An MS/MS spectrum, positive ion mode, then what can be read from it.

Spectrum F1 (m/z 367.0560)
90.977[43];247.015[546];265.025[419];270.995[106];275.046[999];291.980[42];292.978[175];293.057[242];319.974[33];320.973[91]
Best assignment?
Losses from the precursor: C2H2O3 to 293.057. Ranked ion formulas (unconfirmed): C13H16N2NaO7S+ (58% of fragment height). Elutes at 0.5 min.

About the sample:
Organism or sample type: Equus quagga boehmi
Acquired on: Q Exactive
Method: LC-MS/MS, Q Exactive, DDA
Extract: 50% methanol
Material: feces
Data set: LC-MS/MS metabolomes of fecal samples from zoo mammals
